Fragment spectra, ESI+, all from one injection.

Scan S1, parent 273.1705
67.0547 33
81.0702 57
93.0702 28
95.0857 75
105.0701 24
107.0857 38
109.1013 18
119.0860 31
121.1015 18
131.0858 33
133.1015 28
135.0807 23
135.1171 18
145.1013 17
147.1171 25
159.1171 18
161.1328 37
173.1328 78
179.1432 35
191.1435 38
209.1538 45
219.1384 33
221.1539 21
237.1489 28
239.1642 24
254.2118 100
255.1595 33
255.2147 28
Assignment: Mass differences fit H2O to 255.1595, 2 H2O to 237.1489, 3 H2O to 219.1384, CH2O2 + H2O to 209.1538. Low-mass fragments fit 107.0857 C8H11+, 95.0857 C7H11+, 81.0702 C6H9+. Retention time: 2.9 min.

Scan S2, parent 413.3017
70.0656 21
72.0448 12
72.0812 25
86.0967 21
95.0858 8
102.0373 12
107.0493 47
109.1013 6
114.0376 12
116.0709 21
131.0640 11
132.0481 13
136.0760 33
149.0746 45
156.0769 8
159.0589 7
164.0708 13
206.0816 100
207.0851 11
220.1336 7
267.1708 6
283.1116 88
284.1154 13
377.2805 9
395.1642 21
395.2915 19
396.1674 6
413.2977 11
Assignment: Mass differences fit H2O to 395.2915. Ion C22H41N2O5+, likely [M+H]+ of C22H40N2O5; structure open. Retention time: 2.9 min.

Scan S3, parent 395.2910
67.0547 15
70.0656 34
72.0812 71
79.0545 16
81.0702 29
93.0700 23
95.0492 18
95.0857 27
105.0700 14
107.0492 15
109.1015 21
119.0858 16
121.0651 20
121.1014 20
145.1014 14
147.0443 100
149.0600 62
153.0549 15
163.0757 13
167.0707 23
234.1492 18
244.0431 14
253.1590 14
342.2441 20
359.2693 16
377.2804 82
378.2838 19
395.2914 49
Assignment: Mass differences fit H2O to 377.2804, 2 H2O to 359.2693. Ion C22H39N2O4+, likely [M+H]+ of C22H38N2O4; structure open. Retention time: 2.9 min.

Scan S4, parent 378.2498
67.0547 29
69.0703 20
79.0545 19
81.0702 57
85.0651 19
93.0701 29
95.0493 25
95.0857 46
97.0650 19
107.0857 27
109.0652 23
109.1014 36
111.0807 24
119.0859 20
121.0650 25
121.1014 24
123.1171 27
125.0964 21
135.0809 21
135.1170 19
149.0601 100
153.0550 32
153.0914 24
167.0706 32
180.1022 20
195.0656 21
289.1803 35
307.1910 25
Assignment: Best ion formula, uncertain: C18H36NO7+. Retention time: 2.9 min.

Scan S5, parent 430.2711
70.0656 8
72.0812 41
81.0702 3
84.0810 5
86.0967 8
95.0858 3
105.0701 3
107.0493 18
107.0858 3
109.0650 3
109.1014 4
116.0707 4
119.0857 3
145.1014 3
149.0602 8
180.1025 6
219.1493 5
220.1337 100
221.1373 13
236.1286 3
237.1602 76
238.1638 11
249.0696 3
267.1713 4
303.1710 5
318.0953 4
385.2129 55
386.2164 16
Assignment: Mass differences fit C2H7N to 385.2129. Low-mass fragments fit 107.0493 C7H7O+, 86.0967 C5H12N+, 72.0812 C4H10N+. Candidate ion formulas, none certain: C24H36N3O4+ 0.44. Retention time: 2.9 min.

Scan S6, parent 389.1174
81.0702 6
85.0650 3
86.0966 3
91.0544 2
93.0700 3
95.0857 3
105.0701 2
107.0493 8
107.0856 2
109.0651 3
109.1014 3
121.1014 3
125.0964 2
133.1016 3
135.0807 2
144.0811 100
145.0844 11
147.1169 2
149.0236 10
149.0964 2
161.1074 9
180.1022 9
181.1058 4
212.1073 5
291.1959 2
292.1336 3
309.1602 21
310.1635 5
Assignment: Mass differences fit SO3 to 309.1602. Ion C19H21N2O5S+, likely [M+H]+ of C19H20N2O5S; structure open. Retention time: 2.9 min.
Chance of each structure for C19H20N2O5S [M+H]+: O=C(CCc1ccc(OS(=O)(=O)O)cc1)NCCc1c[nH]c2ccccc12 (in silico): 0.22; something else: 0.78

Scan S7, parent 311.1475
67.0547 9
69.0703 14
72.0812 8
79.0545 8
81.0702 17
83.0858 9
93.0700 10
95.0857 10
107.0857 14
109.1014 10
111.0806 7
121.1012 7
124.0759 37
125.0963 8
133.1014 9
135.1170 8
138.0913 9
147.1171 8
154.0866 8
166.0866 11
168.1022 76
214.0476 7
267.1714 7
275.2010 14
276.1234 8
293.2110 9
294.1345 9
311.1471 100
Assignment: Best ion formula, uncertain: C14H24NaO6+. A better scan would help confirm this. Retention time: 2.9 min.

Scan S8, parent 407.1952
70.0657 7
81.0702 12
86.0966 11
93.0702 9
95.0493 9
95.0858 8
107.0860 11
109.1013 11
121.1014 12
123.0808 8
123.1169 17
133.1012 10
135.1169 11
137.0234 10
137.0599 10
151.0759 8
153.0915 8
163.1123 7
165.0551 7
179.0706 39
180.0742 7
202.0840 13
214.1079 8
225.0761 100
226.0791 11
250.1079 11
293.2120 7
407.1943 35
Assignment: Ion C22H28N2NaO4+, likely [M+Na]+ of C22H28N2O4; structure open. Another ion of the same compound would help confirm this. Retention time: 2.9 min.

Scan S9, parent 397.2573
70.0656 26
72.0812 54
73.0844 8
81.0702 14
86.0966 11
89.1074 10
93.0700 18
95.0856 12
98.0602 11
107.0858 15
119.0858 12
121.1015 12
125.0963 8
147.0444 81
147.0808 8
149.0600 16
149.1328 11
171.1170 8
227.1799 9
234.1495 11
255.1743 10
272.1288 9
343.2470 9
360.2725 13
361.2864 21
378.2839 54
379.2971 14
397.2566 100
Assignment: Low-mass fragments fit 93.0700 C7H9+, 72.0812 C4H10N+, 70.0656 C4H8N+. Retention time: 2.9 min.

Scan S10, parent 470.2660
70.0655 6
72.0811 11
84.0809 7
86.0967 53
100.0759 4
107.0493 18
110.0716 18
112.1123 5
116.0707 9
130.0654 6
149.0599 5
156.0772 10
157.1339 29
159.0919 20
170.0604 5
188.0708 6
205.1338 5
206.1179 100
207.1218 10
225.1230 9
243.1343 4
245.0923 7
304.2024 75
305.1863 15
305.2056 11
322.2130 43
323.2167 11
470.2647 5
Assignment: Best ion formula, uncertain: C26H36N3O5+. Retention time: 2.9 min.
Chance of each structure for C26H35N3O5 [M+H]+: O=CNCCCCN(CCCNC(=O)CCc1ccc(O)cc1)C(=O)CCc1ccc(O)cc1 (in silico): 0.13; something else: 0.87

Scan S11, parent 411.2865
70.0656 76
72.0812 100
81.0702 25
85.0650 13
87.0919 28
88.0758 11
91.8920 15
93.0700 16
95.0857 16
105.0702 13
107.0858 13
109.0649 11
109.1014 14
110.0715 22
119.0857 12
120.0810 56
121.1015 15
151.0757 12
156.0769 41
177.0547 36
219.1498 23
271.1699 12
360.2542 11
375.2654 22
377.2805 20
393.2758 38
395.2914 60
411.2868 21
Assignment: Mass differences fit H2O to 393.2758, 2 H2O to 375.2654. Best ion formula, uncertain: C22H39N2O5+. Another ion of the same compound would help confirm this. Retention time: 2.9 min.

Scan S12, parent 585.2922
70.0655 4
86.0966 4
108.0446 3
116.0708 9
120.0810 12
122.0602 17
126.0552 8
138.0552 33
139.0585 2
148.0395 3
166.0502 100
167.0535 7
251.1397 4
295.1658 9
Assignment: Best ion formula, uncertain: C30H41N4O8+. Another ion of the same compound would help confirm this. Retention time: 2.9 min.

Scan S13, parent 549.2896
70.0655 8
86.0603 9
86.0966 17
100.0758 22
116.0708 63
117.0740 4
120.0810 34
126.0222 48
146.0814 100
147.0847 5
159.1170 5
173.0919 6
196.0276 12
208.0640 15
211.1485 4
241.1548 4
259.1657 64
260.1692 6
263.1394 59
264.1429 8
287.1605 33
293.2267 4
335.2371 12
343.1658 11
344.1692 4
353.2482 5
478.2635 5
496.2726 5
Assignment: Low-mass fragments fit 146.0814 C6H12NO3+, 120.0810 C8H10N+, 116.0708 C5H10NO2+. Retention time: 2.9 min.

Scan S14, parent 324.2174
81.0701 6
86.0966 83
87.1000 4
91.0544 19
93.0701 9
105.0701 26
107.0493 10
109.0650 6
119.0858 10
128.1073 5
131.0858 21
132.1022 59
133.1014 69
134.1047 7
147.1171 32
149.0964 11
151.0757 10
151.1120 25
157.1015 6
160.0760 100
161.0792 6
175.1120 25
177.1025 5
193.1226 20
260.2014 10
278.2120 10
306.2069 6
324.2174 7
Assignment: Mass differences fit CH2O2 + H2O to 260.2014. Likely JA-L-Ile, CCC=CCC1C(=O)CCC1CC(=O)NC(C(=O)O)C(C)CC or a close isomer (C18H29NO4, [M+H]+). Retention time: 2.9 min.
Chance of each structure for C18H29NO4 [M+H]+: JA-L-Ile, CCC=CCC1C(=O)CCC1CC(=O)NC(C(=O)O)C(C)CC: 0.90; CCC=CCC1C(=O)CCC1CC(=O)NC(CC(C)C)C(=O)O: 0.03; something else: 0.07

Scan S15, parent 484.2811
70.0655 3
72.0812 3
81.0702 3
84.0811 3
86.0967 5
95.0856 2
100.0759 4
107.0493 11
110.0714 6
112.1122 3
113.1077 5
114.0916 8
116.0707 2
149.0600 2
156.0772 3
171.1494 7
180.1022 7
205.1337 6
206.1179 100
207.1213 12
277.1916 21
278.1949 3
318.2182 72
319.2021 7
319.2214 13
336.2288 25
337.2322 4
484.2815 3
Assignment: Tentatively CC(=O)NCCCCN(CCCNC(=O)CCc1ccc(O)cc1)C(=O)CCc1ccc(O)cc1 (C27H37N3O5, [M+H]+). Retention time: 2.9 min.
Chance of each structure for C27H37N3O5 [M+H]+: CC(=O)NCCCCN(CCCNC(=O)CCc1ccc(O)cc1)C(=O)CCc1ccc(O)cc1: 0.65; something else: 0.35

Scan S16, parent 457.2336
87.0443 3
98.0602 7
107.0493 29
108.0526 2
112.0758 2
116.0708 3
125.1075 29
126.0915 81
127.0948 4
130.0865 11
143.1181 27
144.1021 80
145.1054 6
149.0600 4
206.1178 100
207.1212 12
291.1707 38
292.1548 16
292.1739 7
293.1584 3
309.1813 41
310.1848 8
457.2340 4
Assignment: Best ion formula, uncertain: C25H33N2O6+. Retention time: 2.9 min.
Chance of each structure for C25H32N2O6 [M+H]+: O=C(O)CCCN(CCCNC(=O)CCc1ccc(O)cc1)C(=O)CCc1ccc(O)cc1 (in silico): 0.12; something else: 0.88

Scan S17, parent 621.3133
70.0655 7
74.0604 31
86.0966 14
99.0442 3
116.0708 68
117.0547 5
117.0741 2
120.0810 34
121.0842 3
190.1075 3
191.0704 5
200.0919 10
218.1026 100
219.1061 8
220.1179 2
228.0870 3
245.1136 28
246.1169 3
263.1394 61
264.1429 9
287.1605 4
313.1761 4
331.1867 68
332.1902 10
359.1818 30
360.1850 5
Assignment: Ion C30H45N4O10+, likely [M+H]+ of C30H44N4O10; structure open. Retention time: 2.9 min.

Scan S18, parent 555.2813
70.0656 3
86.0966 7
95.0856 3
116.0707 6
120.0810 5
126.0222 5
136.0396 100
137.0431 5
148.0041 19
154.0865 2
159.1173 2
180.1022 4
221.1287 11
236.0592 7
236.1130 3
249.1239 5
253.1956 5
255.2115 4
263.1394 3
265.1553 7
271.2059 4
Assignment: Low-mass fragments fit 116.0707 C5H10NO2+, 86.0966 C5H12N+. Retention time: 2.9 min.

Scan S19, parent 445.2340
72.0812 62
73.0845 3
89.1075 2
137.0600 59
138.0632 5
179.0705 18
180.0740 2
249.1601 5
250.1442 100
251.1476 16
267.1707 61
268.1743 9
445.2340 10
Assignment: Tentatively JBIR-94, COc1cc(CCC(=O)NCCCCNC(=O)CCc2ccc(O)c(OC)c2)ccc1O (C24H32N2O6, [M+H]+). Class: Phenols. Retention time: 3.0 min.
Chance of each structure for C24H32N2O6 [M+H]+: JBIR-94, COc1cc(CCC(=O)NCCCCNC(=O)CCc2ccc(O)c(OC)c2)ccc1O: 0.70; something else: 0.30

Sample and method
Organism or sample type: Mus musculus
Acquired on: Q Exactive
Study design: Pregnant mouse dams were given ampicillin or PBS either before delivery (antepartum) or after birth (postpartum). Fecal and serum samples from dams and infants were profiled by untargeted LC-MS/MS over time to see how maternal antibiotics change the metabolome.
Method: C18 positive mode DDA Q Exactive
Material: feces
Study: Maternal Infant Mouse Antibiotics
MassIVE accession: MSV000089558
